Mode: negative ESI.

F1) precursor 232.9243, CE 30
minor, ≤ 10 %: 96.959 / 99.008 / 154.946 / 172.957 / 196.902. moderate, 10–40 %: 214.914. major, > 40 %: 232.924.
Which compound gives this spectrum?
Likely inorganic or metal-containing ion. tR 114 s.

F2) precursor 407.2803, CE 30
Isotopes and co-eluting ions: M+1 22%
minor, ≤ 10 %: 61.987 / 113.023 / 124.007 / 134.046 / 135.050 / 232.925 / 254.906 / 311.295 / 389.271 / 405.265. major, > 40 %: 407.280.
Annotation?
The ion is C24H39O5-. A better scan would help confirm this. tR 118 s.

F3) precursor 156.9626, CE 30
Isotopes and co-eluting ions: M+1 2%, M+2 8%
minor, ≤ 10 %: 59.013 [C2H3O2- (H2O2S2 lost)] / 79.956 / 96.959. moderate, 10–40 %: 77.006 [C2H5OS- (SO3 lost)] / 93.001 [C2H5O2S- (O2S lost)]. major, > 40 %: 80.964 [HO3S- (C2H4OS lost)] / 156.963 [C2H5O4S2- (precursor)].
Which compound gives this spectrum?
Tentatively 1-hydroxy-2-sulfosulfanylethane, O=S(=O)(O)SCCO (C2H6O4S2, [M-H]-). tR 112 s.
Chance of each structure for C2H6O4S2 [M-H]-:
  1-hydroxy-2-sulfosulfanylethane, O=S(=O)(O)SCCO: 0.68
  sulfosulfanyloxyethane, CCOSS(=O)(=O)O: 0.06
  not listed: 0.26

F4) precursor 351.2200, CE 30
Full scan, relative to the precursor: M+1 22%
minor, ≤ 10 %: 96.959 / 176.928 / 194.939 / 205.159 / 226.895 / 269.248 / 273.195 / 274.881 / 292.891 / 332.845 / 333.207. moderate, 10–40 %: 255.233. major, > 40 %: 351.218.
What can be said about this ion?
Ranked ion formulas (unconfirmed): C17H35O5S- 0.72. The first would be C17H36O5S as [M-H]-. Under C17H35O5S-: main product ions: 333.207 C17H33O4S-, 255.233 C16H31O2-, 205.159 C14H21O-, 96.959 HO4S-. tR 116 s.

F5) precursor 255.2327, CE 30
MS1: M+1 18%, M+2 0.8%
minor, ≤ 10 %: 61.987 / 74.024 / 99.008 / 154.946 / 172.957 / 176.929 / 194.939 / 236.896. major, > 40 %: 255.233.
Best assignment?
Ion formula probably C16H31O2-. tR 118 s.

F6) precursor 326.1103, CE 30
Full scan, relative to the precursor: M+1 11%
minor, ≤ 10 %: 59.013 [C2H3O2-] / 266.090. major, > 40 %: 134.046 [C5H4N5- deprotonated adenine].
What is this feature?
[M+CH3COO]- of C10H13N5O4, probably Adenosine, Nc1ncnc2c1ncn2C1OC(CO)C(O)C1O. Likely class: Purine nucleosides. tR 113 s.
Chance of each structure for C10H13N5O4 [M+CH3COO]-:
  Adenosine, Nc1ncnc2c1ncn2C1OC(CO)C(O)C1O: 0.72
  not listed: 0.28

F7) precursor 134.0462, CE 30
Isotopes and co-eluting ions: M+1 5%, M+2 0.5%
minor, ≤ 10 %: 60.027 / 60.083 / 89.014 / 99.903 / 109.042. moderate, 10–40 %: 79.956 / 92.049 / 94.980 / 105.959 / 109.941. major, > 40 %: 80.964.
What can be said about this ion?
The ion is C4H8NO4-. Possibly formed in the source. Some main peaks are unassigned, so the spectrum may be mixed. tR 116 s.

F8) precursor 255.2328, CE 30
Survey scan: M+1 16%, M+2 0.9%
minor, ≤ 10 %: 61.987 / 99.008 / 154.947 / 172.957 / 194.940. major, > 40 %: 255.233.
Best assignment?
Ion formula probably C16H31O2-. tR 114 s.

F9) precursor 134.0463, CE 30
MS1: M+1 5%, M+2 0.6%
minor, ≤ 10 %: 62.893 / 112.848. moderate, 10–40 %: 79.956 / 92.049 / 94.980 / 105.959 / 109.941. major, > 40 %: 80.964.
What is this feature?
The ion is C4H8NO4-. Possibly formed in the source. Some main peaks are unassigned, so the spectrum may be mixed. tR 112 s.

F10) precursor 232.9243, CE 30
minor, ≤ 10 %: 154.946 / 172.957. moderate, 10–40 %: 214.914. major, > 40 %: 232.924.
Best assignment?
Likely inorganic or metal-containing ion. tR 118 s.

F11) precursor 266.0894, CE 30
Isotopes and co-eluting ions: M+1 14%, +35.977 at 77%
minor, ≤ 10 %: 74.024. moderate, 10–40 %: 266.089 [C10H12N5O4- (precursor)]. major, > 40 %: 134.046 [C5H4N5- deprotonated adenine].
What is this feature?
[M-H]- of C10H13N5O4, probably Adenosine, Nc1ncnc2c1ncn2C1OC(CO)C(O)C1O. tR 112 s.
Chance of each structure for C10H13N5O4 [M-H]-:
  Adenosine, Nc1ncnc2c1ncn2C1OC(CO)C(O)C1O: 0.79
  not listed: 0.21

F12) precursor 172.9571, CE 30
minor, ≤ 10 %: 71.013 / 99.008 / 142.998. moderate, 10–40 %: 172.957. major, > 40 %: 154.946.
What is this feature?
Likely inorganic or metal-containing ion. tR 112 s.

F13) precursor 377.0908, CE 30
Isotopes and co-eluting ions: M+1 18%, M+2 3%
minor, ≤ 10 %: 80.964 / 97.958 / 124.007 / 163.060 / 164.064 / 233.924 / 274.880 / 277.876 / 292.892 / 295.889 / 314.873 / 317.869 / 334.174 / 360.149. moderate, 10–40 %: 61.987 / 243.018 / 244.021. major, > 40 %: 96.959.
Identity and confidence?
Ranked ion formulas (unconfirmed): C15H21O9S- 0.33. tR 114 s.

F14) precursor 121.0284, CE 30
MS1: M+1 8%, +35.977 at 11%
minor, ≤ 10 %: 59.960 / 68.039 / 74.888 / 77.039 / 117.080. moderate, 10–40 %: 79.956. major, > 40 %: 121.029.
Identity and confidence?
Neutral losses: CO2 to 77.039. tR 117 s.

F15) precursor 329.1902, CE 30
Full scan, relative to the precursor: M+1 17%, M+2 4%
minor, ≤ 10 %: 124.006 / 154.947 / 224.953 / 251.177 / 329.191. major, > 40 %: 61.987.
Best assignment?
Ranked ion formulas (unconfirmed): C16H29N2O3S- 0.75. tR 114 s.

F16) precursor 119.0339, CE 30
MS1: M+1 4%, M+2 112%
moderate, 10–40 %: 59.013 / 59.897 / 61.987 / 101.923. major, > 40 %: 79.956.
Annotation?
Neutral losses: C2H4O2 to 59.013. tR 115 s.

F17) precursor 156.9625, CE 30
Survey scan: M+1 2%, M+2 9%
minor, ≤ 10 %: 61.017 / 79.956 / 96.959 [HO4S- (C2H4S lost)] / 113.060 / 114.936. moderate, 10–40 %: 77.006 [C2H5OS- (SO3 lost)] / 93.001 [C2H5O2S- (O2S lost)]. major, > 40 %: 59.013 [C2H3O2- (H2O2S2 lost)] / 80.964 [HO3S- (C2H4OS lost)] / 156.963 [C2H5O4S2- (precursor)].
Annotation?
Tentatively 1-hydroxy-2-sulfosulfanylethane, O=S(=O)(O)SCCO (C2H6O4S2, [M-H]-). Likely class: Organic sulfuric acids and derivatives. tR 115 s.
Chance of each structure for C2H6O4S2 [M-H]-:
  1-hydroxy-2-sulfosulfanylethane, O=S(=O)(O)SCCO: 0.67
  sulfosulfanyloxyethane, CCOSS(=O)(=O)O: 0.06
  not listed: 0.27

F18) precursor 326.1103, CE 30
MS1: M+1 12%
minor, ≤ 10 %: 59.013 [C2H3O2-] / 266.089. major, > 40 %: 134.046 [C5H4N5- deprotonated adenine].
Identity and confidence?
[M+CH3COO]- of C10H13N5O4, probably Adenosine, Nc1ncnc2c1ncn2C1OC(CO)C(O)C1O. tR 117 s.
Chance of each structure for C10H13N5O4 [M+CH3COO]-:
  Adenosine, Nc1ncnc2c1ncn2C1OC(CO)C(O)C1O: 0.72
  not listed: 0.28

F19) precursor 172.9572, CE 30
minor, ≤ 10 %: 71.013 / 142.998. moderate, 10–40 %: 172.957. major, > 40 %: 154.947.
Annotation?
Likely inorganic or metal-containing ion. tR 116 s.

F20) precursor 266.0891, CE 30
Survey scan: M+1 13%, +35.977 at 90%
minor, ≤ 10 %: 74.024. moderate, 10–40 %: 266.089 [C10H12N5O4- (precursor)]. major, > 40 %: 134.046 [C5H4N5- deprotonated adenine].
Annotation?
[M-H]- of C10H13N5O4, probably Adenosine, Nc1ncnc2c1ncn2C1OC(CO)C(O)C1O. tR 116 s.
Chance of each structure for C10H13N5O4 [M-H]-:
  Adenosine, Nc1ncnc2c1ncn2C1OC(CO)C(O)C1O: 0.79
  not listed: 0.21

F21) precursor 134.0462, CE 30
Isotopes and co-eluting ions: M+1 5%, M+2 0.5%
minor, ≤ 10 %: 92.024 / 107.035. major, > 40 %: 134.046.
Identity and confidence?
Likely inorganic or metal-containing ion. A better scan would help confirm this. tR 115 s.

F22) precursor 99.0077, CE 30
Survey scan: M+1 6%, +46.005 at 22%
minor, ≤ 10 %: 59.013 / 64.029 / 89.125. moderate, 10–40 %: 55.018 [C3H3O- (CO2 lost)]. major, > 40 %: 71.013 [C3H3O2- (CO lost)] / 99.008 [C4H3O3- (precursor)].
Annotation?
Ion C4H3O3-, likely [M-H]- of C4H4O3; structure open. tR 119 s.
Chance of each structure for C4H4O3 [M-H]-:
  Succinic anhydride, O=C1CCC(=O)O1: 0.28
  not listed: 0.72

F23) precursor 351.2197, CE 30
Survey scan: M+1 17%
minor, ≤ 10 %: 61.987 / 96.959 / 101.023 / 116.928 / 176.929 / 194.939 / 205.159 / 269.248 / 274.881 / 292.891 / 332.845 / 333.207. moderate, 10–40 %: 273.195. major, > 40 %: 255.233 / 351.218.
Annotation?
Ion formula probably C20H31O5-. A better scan would help confirm this. tR 112 s.

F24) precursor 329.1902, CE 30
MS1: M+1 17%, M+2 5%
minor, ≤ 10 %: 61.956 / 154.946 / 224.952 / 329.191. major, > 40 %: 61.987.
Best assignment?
Ranked ion formulas (unconfirmed): C16H29N2O3S- 0.67. tR 117 s.

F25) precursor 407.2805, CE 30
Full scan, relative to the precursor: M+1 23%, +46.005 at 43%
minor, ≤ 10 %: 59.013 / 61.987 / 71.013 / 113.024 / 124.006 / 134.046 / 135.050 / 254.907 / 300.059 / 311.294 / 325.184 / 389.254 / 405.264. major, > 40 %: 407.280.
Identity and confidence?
The ion is C24H39O5-. A better scan would help confirm this. tR 114 s.

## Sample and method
Organism: Mus musculus
Mass spectrometer: Thermo Q Exactive HF-X Orbitrap
Method: HILIC negative mode
Genotype: wild type
Extract: acetonitrile/methanol/water 4/4/2
Material: Liver
Treatment: fed (control)
Data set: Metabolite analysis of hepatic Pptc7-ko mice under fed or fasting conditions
